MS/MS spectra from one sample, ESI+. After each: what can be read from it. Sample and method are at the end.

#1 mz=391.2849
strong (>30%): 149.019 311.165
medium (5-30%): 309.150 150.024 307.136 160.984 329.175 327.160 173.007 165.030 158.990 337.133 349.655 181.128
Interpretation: Tentative composition C24H39O4+. Much of the strong signal is not assigned to this ion. Retention 2.2 min.

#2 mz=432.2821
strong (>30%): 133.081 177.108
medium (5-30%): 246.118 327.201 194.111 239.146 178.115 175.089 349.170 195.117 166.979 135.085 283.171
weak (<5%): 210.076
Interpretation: Ion formula C18H42NO10+; adduct and structure open. This scan alone may not settle the call. Much of the strong signal is not assigned to this ion. Retention 4.0 min.

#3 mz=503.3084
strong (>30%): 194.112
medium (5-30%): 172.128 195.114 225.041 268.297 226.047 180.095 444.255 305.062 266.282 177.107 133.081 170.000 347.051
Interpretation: Tentative composition C22H47O12+. This ion alone may not settle the call. Much of the strong signal is not assigned to this ion. Retention 4.6 min.

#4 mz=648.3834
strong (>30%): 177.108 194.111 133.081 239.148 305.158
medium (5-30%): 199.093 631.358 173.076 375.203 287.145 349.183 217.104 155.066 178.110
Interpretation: Tentative composition C28H58NO15+. The call may need more than this one scan. Much of the strong signal is not assigned to this ion. Retention 4.9 min.

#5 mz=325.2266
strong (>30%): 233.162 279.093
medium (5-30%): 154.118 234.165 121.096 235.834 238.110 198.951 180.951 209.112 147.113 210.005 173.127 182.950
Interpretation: Tentative composition C21H29N2O+. Much of the strong signal is not assigned to this ion. Retention 6.0 min.

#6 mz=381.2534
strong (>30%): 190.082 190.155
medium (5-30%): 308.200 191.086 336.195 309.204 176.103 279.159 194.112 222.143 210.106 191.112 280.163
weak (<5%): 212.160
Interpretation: Ion formula C24H33N2O2+; adduct and structure open. Much of the strong signal is not assigned to this ion. Retention 6.1 min.

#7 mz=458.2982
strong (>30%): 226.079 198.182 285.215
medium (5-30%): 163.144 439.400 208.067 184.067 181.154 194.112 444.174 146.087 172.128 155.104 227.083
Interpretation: Tentative composition C21H40N5O6+. Retention 6.6 min.

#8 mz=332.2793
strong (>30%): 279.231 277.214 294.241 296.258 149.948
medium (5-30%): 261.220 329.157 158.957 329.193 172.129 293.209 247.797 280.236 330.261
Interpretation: Tentative composition C18H38NO4+. Much of the strong signal is not assigned to this ion. Retention 6.8 min.

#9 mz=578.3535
strong (>30%): 578.356 [precursor]
medium (5-30%): 576.402
weak (<5%): 435.258 [C20H36N4NaO5+] 463.256 271.057 335.193 498.935 424.218 [C19H30N5O6+] 266.142 [C17H18N2O+•] 561.338 365.180 [C15H26N4NaO5+] 560.347 336.251 [C18H35NNaO3+] 422.204
Interpretation: Tentative composition C27H49N5NaO7+. Retention 7.4 min.
Structure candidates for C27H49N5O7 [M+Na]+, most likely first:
CCCCCCCCCC(O)CC(=O)NC(CC(N)=O)C(=O)NC(CCC(N)=O)C(=O)NC(C=O)CC(C)C, p=0.46
other, p=0.54

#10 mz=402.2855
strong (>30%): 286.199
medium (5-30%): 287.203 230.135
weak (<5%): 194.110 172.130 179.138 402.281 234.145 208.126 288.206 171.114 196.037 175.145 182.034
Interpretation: Tentative composition C21H40NO6+. Retention 7.6 min.

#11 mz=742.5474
strong (>30%): 268.163 316.260 [C16H34N3O3+]
medium (5-30%): 440.350 334.234 286.176 [C13H24N3O4+] 299.232 [C16H31N2O3+] 194.111 725.526 724.534 [C37H70N7O7+ loss of H2O] 382.258 [C21H36NO5+] 427.294 [C23H41NO6+•] 578.356 269.167 457.375 [C24H49N4O4+]
Interpretation: Likely formula C37H71N7O8 ([M+H]+, ion C37H72N7O8+). Retention 7.6 min.
Structure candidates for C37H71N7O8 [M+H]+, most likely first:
Aspercryptin A2, CCCCCCCCCCC(CO)NC(=O)C(CC(N)=O)NC(=O)C(CCCCCC)NC(=O)C(NC(=O)C(NC(=O)C(C)N)C(C)O)C(C)CC, p=0.40
other, p=0.60

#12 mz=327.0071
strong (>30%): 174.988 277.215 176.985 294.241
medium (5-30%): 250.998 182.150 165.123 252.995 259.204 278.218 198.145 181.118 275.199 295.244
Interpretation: Tentative composition C9H19Cl3O4P+. Much of the strong signal is not assigned to this ion. Retention 8.0 min.

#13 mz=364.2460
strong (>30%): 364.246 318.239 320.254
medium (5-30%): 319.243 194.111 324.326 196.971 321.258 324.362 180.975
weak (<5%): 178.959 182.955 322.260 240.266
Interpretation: Tentative composition C19H35NNaO4+. Retention 9.0 min.

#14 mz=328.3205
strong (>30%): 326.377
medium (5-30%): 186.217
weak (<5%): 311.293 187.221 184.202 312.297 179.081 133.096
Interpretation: Tentative composition C20H42NO2+. Much of the strong signal is not assigned to this ion. Retention 9.3 min.

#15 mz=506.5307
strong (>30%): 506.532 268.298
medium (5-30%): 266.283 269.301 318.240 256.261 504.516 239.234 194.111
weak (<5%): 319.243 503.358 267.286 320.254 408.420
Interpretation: Tentative composition C34H68NO+. Retention 9.8 min.

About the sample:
Organism or sample type: Aspergillus nidulans
Instrument: impact II
Sample metadata: strain: FGSC A4; method: Bruker impact II; medium: AF6
Study: Aspergillus nidulans FGSC A4 in different media
Repository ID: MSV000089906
